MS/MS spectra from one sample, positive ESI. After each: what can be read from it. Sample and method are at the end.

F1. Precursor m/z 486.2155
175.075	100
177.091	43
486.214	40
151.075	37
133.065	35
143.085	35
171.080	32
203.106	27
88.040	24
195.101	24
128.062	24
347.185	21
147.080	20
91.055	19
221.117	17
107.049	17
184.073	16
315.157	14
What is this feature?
Formula candidates: C23H36NO8S+ (score 0.88, explains 96%). If right, neutral C23H35NO8S, [M+H]+. If C23H36NO8S+: peaks explained: 177.091 C11H13O2+, 175.075 C11H11O2+. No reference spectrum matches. Collision energy 27.5.

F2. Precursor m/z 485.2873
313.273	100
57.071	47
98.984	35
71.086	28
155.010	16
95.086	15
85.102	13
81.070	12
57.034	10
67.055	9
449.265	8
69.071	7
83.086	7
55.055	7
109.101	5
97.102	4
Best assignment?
Assigned ions: 313.273 C19H37O3+, 57.071 C4H9+. A weak lead: LPG 16:0, C22H45O9P, [M+H]+. Confidence 0.67. Collision energy 27.5.

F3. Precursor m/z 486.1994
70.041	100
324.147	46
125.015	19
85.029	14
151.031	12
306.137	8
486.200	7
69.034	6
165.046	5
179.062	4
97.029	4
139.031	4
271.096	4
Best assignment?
Losses from the precursor: C6H10O5 to 324.147. Fragments: 324.147 C16H23ClN3O2+, 125.015 C7H6Cl+, 85.029 C4H5O2+. Tentatively CC(C)(COC1OC(CO)C(O)C(O)C1O)C(O)(CCc1ccc(Cl)cc1)Cn1cncn1 or a related isomer (C22H32ClN3O7, [M+H]+). Class: Fatty Acyls. Confidence 0.64. Collision energy 27.5.
Ranked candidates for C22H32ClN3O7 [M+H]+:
  CC(C)(COC1OC(CO)C(O)C(O)C1O)C(O)(CCc1ccc(Cl)cc1)Cn1cncn1 (0.64)
  CC(C)(CO)C(CCc1ccc(Cl)cc1)(Cn1cncn1)OC1OC(CO)C(O)C(O)C1O (in silico) (0.04)
  none of these (0.32)

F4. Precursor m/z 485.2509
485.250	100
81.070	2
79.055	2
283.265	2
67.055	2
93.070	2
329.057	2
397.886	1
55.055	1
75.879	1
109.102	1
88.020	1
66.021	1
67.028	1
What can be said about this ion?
Fragments: 81.070 C6H9+, 79.055 C6H7+, 67.055 C5H7+. Tentative composition C26H38NaO7+. Confidence 0.73. Collision energy 27.5.

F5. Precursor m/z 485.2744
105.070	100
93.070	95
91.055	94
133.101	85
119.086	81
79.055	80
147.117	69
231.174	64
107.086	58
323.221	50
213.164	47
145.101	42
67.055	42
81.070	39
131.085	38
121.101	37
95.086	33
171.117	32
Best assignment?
Losses from the precursor: C6H10O5 to 323.221. Assigned ions: 133.101 C10H13+, 119.086 C9H11+, 105.070 C8H9+, 93.070 C7H9+, 91.055 C7H7+, 79.055 C6H7+. A weak lead: MGMG 16:4, C25H40O9, [M+H]+. Confidence 0.58. Collision energy 27.5.

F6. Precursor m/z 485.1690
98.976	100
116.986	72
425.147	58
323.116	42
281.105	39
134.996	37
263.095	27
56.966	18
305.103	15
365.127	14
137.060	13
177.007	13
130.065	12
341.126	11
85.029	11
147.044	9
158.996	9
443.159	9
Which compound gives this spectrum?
Losses from the precursor: C2H4O2 to 425.147, C6H10O5 to 323.116. Fragments with one fitting formula: 137.060 C8H9O2+, 130.065 C9H8N+, 85.029 C4H5O2+. No formula scored well. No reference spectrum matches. Collision energy 27.5.

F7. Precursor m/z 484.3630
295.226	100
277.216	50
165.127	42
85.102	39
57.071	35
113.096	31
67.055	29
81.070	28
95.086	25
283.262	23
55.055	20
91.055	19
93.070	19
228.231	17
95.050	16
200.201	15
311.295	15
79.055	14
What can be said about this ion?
Ion C27H50NO6+, likely [M+NH4]+ of C27H46O6; structure open. Confidence 0.75. Collision energy 27.5.

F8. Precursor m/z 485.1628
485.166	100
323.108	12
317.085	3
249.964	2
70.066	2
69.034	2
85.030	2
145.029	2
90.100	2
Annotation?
Fragments with one fitting formula: 70.066 C4H8N+, 69.034 C4H5O+. No formula scored well. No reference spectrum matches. Collision energy 27.5.

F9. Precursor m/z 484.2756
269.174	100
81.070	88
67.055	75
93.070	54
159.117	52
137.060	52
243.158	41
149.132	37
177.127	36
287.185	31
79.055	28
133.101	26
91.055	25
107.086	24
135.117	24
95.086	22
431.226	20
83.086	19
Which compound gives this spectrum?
Formula candidates: C21H42NO11+ (score 0.80, explains 92%). If C21H42NO11+: peaks explained: 159.117 C12H15+, 93.070 C7H9+, 81.070 C6H9+, 67.055 C5H7+. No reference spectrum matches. Collision energy 27.5.

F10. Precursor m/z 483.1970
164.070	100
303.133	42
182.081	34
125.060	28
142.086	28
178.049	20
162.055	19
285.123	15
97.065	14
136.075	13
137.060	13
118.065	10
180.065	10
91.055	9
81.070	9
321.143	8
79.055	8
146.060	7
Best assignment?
Losses from the precursor: C6H12O6 to 303.133. Fragments: 303.133 C16H19N2O4+, 182.081 C9H12NO3+, 164.070 C9H10NO2+. Ion C22H31N2O10+, likely [M+H]+ of C22H30N2O10; structure open. Class: Pyridines and derivatives. Confidence 0.85. Collision energy 27.5.

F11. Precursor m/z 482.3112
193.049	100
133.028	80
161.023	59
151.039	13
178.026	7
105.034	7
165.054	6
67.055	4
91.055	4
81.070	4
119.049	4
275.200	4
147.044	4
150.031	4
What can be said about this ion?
Formula candidates: C26H44NO7+ (score 0.82, explains 94%). If C26H44NO7+: fragment formulas: 193.049 C10H9O4+, 161.023 C9H5O3+, 151.039 C8H7O3+, 133.028 C8H5O2+. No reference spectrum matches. Collision energy 27.5.

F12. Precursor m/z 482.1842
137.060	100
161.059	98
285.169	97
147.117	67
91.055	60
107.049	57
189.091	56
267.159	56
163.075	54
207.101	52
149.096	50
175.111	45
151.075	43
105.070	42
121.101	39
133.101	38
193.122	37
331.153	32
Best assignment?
Formula candidates: C23H32NO8S+ (score 0.78, explains 100%). If C23H32NO8S+: fragments: 161.059 C10H9O2+, 137.060 C8H9O2+. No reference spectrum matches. Collision energy 27.5.

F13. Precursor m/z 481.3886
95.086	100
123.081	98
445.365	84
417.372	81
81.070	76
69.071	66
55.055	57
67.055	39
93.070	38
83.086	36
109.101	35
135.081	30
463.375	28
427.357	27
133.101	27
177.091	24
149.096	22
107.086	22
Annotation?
Losses from the precursor: 3 H2O to 427.357, CH2O2 + H2O to 417.372. Main product ions: 417.372 C28H49O2+, 123.081 C8H11O+, 95.086 C7H11+. Ion C29H53O5+, likely [M+H]+ of C29H52O5; structure open. Confidence 0.82. Collision energy 27.5.

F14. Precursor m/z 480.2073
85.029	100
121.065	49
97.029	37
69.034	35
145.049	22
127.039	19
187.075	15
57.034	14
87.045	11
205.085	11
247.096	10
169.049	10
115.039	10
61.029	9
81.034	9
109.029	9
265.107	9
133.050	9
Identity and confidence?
Assigned ions: 121.065 C8H9O+, 85.029 C4H5O2+. Tentatively OCC1OC(OCCc2ccc(OC3OC(CO)C(O)C(O)C3O)cc2)C(O)C(O)C1O or a related isomer (C20H30O12, [M+NH4]+). Confidence 0.52. Collision energy 27.5.

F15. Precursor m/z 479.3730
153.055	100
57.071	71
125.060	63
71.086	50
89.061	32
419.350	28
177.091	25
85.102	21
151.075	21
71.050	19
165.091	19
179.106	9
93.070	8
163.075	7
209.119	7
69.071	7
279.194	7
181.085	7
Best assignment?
Tentative composition C29H51O5+. Confidence 0.78. Collision energy 27.5.

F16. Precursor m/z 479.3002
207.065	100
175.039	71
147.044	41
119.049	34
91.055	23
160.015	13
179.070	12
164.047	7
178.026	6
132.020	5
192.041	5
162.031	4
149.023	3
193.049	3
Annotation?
Fragment formulas: 207.065 C11H11O4+, 175.039 C10H7O3+, 147.044 C9H7O2+, 119.049 C8H7O+. Tentatively 16-sinapoyloxypalmitic acid, COc1cc(C=CC(=O)OCCCCCCCCCCCCCCCC(=O)O)cc(OC)c1O or a related isomer (C27H42O7, [M+H]+). Class: Cinnamic acids and derivatives. Confidence 0.52. Collision energy 27.5.
Ranked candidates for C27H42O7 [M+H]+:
  16-sinapoyloxypalmitic acid, COc1cc(C=CC(=O)OCCCCCCCCCCCCCCCC(=O)O)cc(OC)c1O (0.40)
  none of these (0.60)

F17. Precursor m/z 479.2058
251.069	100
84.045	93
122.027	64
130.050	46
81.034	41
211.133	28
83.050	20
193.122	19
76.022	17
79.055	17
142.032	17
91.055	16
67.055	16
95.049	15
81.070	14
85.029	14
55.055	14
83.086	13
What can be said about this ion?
Fragments with one fitting formula: 130.050 C5H8NO3+, 95.049 C6H7O+, 91.055 C7H7+, 84.045 C4H6NO+, 83.050 C5H7O+, 81.034 C5H5O+, 79.055 C6H7+, 67.055 C5H7+. Often a marker: 91.055 (benzyl or tropylium), 84.045 (glutamate or glutamine fragment); isomers are possible. Formula candidates: C20H35N2O9S+ (score 0.14, explains 96%). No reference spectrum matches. Collision energy 27.5.

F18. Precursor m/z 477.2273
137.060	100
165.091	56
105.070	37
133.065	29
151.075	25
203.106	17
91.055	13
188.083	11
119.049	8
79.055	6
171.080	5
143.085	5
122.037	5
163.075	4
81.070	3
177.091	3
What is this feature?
Formula candidates: C29H33O6+ (score 0.84, explains 95%). If C29H33O6+: fragment formulas: 165.091 C10H13O2+, 137.060 C8H9O2+. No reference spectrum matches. Collision energy 27.5.

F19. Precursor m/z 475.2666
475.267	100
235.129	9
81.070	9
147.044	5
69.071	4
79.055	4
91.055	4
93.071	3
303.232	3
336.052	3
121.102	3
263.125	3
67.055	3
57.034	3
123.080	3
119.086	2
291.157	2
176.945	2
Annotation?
Fragments with one fitting formula: 121.102 C9H13+, 119.086 C9H11+, 93.071 C7H9+, 91.055 C7H7+, 81.070 C6H9+, 79.055 C6H7+. Often a marker: 91.055 (benzyl or tropylium); isomers are possible. No formula scored well. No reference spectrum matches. Collision energy 27.5.

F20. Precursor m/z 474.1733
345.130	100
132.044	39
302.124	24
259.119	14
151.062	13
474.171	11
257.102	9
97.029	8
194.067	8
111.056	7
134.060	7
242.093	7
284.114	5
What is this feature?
Losses from the precursor: C5H7NO3 to 345.130. Fragment formulas: 345.130 C15H17N6O4+, 257.102 C12H17O6+, 194.067 C7H8N5O2+, 151.062 C6H7N4O+, 132.044 C8H6NO+, 97.029 C5H5O2+. Likely Folinic acid, Nc1nc(=O)c2c([nH]1)NCC(CNc1ccc(C(=O)NC(CCC(=O)O)C(=O)O)cc1)N2C=O (C20H23N7O7, [M+H]+). Confidence 0.71. Collision energy 27.5.
Ranked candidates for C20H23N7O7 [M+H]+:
  Folinic acid, Nc1nc(=O)c2c([nH]1)NCC(CNc1ccc(C(=O)NC(CCC(=O)O)C(=O)O)cc1)N2C=O (0.71)
  none of these (0.29)

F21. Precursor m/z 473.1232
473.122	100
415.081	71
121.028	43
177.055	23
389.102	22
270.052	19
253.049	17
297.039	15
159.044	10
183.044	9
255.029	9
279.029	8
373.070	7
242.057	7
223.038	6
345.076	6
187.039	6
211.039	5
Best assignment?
Formula candidates: C27H21O8+ (score 0.83, explains 91%). If C27H21O8+: fragment formulas: 415.081 C24H15O7+, 389.102 C23H17O6+, 177.055 C10H9O3+, 121.028 C7H5O2+. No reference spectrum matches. Collision energy 27.5.

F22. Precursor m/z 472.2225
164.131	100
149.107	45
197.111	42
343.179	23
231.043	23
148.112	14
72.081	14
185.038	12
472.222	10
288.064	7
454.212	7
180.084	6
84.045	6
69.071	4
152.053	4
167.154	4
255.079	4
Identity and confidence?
Losses from the precursor: C5H7NO3 to 343.179. Fragments with one fitting formula: 149.107 C9H13N2+, 148.112 C10H14N+, 84.045 C4H6NO+, 72.081 C4H10N+. Formula candidates: C20H34N5O6S+ (score 0.23, explains 91%). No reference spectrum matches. Collision energy 27.5.

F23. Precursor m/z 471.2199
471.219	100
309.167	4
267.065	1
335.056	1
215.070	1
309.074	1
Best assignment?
Losses from the precursor: C6H10O5 to 309.167. Main product ions: 309.167 C15H26NaO5+, 215.070 C13H11O3+. Tentative composition C21H36NaO10+. Confidence 0.84. Collision energy 27.5.

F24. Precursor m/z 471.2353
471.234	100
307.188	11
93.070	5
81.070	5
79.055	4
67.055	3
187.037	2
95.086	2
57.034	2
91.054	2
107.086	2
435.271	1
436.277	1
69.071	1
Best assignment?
Peaks explained: 307.188 C16H28NaO4+, 93.070 C7H9+, 81.070 C6H9+. Tentative composition C25H36NaO7+. Confidence 0.81. Collision energy 27.5.

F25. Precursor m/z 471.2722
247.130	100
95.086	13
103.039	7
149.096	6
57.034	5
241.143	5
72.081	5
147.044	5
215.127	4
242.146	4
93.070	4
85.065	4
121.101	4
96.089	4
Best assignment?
Fragments with one fitting formula: 149.096 C10H13O+, 103.039 C4H7O3+, 95.086 C7H11+, 57.034 C3H5O+. No formula scored well. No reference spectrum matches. Collision energy 27.5.

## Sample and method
Study organism: Cycas revoluta
Instrument: Q Exactive
Data set: Reference metabolome of Cycas revoluta, several tissues, redundant spectra removed
